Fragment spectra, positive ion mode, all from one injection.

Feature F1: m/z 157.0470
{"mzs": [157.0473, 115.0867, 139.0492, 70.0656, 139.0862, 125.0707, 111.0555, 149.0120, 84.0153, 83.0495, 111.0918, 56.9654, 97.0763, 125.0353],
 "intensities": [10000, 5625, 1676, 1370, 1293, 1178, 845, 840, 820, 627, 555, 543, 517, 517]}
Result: Low-mass fragments fit 111.0555 C5H7N2O+. RT = 0.3 min

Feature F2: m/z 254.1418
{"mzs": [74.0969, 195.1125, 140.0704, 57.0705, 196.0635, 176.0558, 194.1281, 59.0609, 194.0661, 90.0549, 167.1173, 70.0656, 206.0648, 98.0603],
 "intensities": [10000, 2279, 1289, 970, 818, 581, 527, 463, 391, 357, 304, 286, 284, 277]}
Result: Low-mass fragments fit 74.0969 C4H12N+, 57.0705 C4H9+. Candidate ion formulas, none certain: C10H24NO4S+, score 0.15. RT = 0.3 min

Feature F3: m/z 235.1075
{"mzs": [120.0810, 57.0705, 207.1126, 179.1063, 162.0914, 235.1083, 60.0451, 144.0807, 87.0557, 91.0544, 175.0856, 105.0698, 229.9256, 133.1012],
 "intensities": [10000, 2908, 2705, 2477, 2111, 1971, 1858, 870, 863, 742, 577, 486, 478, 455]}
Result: Neutral losses: CO to 207.1126. Fragment formulas: 207.1126 C11H15N2O2+, 120.0810 C8H10N+, 57.0705 C4H9+. Ion C12H15N2O3+, likely [M+H]+ of C12H14N2O3; structure open. Class: Carboxylic acids and derivatives. Confidence 0.72. RT = 0.7 min.
Structure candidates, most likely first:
  CYCLO(-PHE-SER), O=C1NC(Cc2ccccc2)C(=O)NC1CO as [M+H]+ (0.39)
  cyclo(L-Tyr-Ala), CC1NC(=O)C(Cc2ccc(O)cc2)NC1=O as [M+H]+ (0.04)
  Ser-phe, NC(CO)C(=O)NC(Cc1ccccc1)C(=O)O as [M+H-H2O]+ (0.04)
  something else (0.53)

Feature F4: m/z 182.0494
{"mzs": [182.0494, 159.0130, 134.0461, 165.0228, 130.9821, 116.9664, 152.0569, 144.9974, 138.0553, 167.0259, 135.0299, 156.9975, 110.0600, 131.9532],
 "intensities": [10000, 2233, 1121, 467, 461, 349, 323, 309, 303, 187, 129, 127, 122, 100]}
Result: Neutral losses: NH3 to 165.0228, CH4S to 134.0461. Composition C6H8N5S+; not identified further. RT = 0.4 min

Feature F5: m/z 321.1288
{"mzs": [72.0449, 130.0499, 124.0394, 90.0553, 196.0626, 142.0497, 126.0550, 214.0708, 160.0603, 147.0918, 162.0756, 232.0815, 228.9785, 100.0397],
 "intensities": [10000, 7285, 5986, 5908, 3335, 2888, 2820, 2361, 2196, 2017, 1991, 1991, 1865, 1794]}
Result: Ion C12H21N2O8+, likely [M+H]+ of C12H20N2O8; structure open. Confidence 0.78. RT = 0.3 min

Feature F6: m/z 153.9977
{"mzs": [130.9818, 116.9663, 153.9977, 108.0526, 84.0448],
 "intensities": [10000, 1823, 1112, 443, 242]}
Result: Likely inorganic or metal-containing ion. Confidence 0.80. RT = 0.7 min

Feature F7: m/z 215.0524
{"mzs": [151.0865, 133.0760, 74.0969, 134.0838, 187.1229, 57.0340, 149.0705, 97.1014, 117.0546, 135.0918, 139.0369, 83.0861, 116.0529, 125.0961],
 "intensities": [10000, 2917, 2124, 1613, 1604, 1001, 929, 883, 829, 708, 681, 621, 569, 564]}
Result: Low-mass fragments fit 117.0546 C5H9O3+, 57.0340 C3H5O+. RT = 0.7 min

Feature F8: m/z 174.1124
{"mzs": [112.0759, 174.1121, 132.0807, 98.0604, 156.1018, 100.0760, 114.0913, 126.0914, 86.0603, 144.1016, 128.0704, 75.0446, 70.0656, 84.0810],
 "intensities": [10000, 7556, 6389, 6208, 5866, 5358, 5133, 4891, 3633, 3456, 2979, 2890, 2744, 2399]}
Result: Neutral losses: H2O to 156.1018, CH2O to 144.1016, C2H6O to 128.0704, C2H4O2 to 114.0913. Assigned ions: 112.0759 C6H10NO+, 98.0604 C5H8NO+. Ion C8H16NO3+, likely [M+H]+ of C8H15NO3; structure open. Confidence 0.82. RT = 0.4 min

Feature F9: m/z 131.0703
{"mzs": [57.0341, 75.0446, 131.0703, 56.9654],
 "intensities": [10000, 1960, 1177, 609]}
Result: Peaks explained: 75.0446 C3H7O2+, 57.0341 C3H5O+. Ion C6H11O3+, likely [M+H]+ of C6H10O3; structure open. Confidence 0.82. RT = 0.4 min.
Structure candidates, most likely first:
  Propionic anhydride, CCC(=O)OC(=O)CC as [M+H]+ (0.14)
  Glycerol 1-propanoate, CCC(=O)OCC(O)CO as [M+H-H2O]+ (0.06)
  2-oxopropyl propanoate, CCC(=O)OCC(C)=O as [M+H]+ (0.05)
  (3-methyloxiran-2-yl) propanoate, CCC(=O)OC1OC1C as [M+H]+ (0.03)
  something else (0.72)

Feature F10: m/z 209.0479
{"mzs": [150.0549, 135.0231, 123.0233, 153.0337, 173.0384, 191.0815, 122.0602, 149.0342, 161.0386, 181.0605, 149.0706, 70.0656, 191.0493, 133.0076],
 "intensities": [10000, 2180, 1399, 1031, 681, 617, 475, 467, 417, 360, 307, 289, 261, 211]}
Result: Likely inorganic or metal-containing ion. A better scan would help confirm this. Confidence 0.78. RT = 0.4 min

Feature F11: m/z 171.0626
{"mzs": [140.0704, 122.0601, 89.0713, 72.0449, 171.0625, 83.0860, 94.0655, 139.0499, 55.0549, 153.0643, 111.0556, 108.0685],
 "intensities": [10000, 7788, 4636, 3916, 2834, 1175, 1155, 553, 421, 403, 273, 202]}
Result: Tentative composition C6H12NaO4+. The call may need more than this one scan. Much of the strong signal is not assigned to this ion. RT = 0.3 min

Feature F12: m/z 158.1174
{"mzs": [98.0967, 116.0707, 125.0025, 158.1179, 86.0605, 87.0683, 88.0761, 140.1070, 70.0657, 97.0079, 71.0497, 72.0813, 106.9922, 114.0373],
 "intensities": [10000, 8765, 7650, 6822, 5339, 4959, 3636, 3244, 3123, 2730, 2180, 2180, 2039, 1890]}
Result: Neutral losses: H2O to 140.1070, C3H6 to 116.0707, C2H4O2 to 98.0967. Fragments: 116.0707 C5H10NO2+, 98.0967 C6H12N+, 86.0605 C4H8NO+. Ion C8H16NO2+, likely [M+H]+ of C8H15NO2; structure open. Confidence 0.73. RT = 0.4 min

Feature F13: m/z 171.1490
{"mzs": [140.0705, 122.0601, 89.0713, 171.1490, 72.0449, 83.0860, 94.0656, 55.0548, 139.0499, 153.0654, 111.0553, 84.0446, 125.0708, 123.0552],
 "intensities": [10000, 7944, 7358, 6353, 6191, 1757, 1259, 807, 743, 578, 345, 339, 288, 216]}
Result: Ion C9H19N2O+, likely [M+H]+ of C9H18N2O; structure open. RT = 0.3 min

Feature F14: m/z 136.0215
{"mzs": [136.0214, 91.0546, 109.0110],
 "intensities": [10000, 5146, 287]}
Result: Tentative composition C7H6NS+. RT = 0.4 min

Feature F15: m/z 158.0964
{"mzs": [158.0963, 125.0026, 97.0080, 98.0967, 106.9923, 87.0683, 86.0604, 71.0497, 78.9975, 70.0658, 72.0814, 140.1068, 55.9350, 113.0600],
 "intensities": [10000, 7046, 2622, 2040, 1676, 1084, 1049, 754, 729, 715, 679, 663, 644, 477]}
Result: Low-mass fragments fit 70.0658 C4H8N+. RT = 0.6 min

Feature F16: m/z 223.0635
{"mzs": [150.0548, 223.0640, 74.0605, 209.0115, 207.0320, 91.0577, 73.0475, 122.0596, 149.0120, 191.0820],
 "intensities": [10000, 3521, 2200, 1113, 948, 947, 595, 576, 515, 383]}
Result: No confident match or formula. RT = 0.5 min

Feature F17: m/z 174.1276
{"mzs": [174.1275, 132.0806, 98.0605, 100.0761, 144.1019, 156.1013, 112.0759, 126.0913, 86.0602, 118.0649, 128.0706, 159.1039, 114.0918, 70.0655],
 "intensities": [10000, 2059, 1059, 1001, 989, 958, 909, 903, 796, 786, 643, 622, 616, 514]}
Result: Neutral losses: C3H6 to 132.0806, C4H8 to 118.0649. Ion C12H16N+, likely [M+H]+ of C12H15N; structure open. RT = 0.4 min

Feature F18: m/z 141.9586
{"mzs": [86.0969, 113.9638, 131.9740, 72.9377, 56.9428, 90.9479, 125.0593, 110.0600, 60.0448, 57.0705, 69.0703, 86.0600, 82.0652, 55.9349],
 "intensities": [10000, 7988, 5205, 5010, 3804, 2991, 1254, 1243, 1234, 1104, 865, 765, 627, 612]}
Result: Likely inorganic or metal-containing ion. Confidence 0.80. RT = 0.7 min

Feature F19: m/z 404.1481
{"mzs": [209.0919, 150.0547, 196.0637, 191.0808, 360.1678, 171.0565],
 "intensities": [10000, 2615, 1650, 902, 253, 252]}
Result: Unknown. RT = 0.4 min

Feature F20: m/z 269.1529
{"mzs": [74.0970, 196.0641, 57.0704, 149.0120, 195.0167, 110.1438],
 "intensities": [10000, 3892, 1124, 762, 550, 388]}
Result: Low-mass fragments fit 74.0970 C4H12N+, 57.0704 C4H9+. Candidate ion formulas, none certain: C10H25N2O4S+, score 0.10. RT = 0.6 min

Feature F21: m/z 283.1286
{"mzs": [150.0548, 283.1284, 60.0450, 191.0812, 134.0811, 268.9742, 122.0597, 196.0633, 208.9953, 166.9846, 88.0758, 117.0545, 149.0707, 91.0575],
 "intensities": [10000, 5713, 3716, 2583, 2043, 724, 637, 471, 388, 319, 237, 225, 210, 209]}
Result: Main product ions: 191.0812 C10H11N2O2+, 150.0548 C8H8NO2+, 134.0811 C5H12NO3+, 60.0450 C2H6NO+. Tentative composition C13H19N2O5+. Confidence 0.51. RT = 0.3 min

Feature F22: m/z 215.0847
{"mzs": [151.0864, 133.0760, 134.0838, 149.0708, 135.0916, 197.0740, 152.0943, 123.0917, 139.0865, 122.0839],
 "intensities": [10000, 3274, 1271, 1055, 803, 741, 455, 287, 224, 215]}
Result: Peaks explained: 151.0864 C8H11N2O+, 133.0760 C8H9N2+. Tentative composition C9H15N2O2S+. Confidence 0.65. RT = 0.3 min

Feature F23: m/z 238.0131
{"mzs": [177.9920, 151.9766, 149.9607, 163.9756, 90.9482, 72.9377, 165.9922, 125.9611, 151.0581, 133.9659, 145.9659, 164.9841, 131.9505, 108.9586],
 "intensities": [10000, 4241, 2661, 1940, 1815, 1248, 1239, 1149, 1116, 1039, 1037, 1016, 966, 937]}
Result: Likely inorganic or metal-containing ion. Confidence 0.80. RT = 0.4 min

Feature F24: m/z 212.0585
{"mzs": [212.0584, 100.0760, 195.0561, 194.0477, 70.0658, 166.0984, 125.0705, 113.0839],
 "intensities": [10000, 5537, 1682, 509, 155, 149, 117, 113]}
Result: Low-mass fragments fit 100.0760 C5H10NO+. Candidate ion formulas, none certain: C6H14NO5S+, score 0.60; C9H11ClN3O+, score 0.39. Top candidate: [M+H]+ of C6H13NO5S. RT = 0.3 min

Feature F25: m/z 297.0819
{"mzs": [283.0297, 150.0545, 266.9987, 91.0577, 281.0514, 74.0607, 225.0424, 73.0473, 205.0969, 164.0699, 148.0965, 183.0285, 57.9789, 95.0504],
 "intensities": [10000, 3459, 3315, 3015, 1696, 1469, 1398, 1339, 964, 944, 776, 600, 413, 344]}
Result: Probably not a sample metabolite as such: iron adduct ion, FeC10H25O4S+. Confidence 0.68. RT = 0.4 min

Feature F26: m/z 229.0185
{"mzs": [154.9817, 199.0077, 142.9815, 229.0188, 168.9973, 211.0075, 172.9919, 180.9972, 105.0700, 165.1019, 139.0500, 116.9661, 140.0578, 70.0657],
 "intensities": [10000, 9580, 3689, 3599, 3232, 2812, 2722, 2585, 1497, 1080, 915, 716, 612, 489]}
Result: Neutral losses: H2O to 211.0075, CH2O to 199.0077, C2H4O2 to 168.9973. Low-mass fragments fit 105.0700 C8H9+. RT = 0.4 min

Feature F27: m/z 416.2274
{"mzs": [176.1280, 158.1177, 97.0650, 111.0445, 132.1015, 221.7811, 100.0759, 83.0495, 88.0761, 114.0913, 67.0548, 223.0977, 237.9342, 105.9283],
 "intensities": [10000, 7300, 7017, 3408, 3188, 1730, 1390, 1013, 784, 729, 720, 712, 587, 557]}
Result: Fragment formulas: 176.1280 C8H18NO3+, 158.1177 C8H16NO2+. Tentative composition C20H34NO8+. Confidence 0.84. RT = 0.5 min

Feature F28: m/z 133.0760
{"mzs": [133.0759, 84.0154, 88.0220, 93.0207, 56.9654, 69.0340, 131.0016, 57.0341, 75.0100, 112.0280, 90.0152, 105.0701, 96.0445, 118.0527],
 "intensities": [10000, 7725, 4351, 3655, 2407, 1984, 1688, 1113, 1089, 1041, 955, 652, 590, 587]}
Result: Tentative composition C8H9N2+. Another ion of the same compound would help confirm this. Much of the strong signal is not assigned to this ion. RT = 0.4 min

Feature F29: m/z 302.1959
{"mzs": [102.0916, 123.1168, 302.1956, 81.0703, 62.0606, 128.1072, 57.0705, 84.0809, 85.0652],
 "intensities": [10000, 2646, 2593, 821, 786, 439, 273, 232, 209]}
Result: Main product ions: 123.1168 C9H15+, 102.0916 C5H12NO+, 81.0703 C6H9+, 62.0606 C2H8NO+. [M+H]+ of C15H27NO5; best candidate, uncertain: CC1(C)CC(OC(=O)CCC(=O)O)CC(C)(C)N1CCO. Confidence 0.64. RT = 0.4 min.
Structure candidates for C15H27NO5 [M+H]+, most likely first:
  CC1(C)CC(OC(=O)CCC(=O)O)CC(C)(C)N1CCO (0.64)
  CC1(C)CC(O)CC(C)(C)N1CCOC(=O)CCC(=O)O (0.05)
  CCON1C(C)(C)CC(OC(=O)CCC(=O)O)CC1(C)C (0.04)
  CC(O)N1C(C)(C)CC(OC(=O)CCC(=O)O)CC1(C)C (0.03)
  something else (0.24)

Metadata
Organism or sample type: Streptomyces sp.
Mass spectrometer: Q Exactive HF
Project: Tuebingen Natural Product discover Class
Tags: Natural compounds, Streptomyces
Accession: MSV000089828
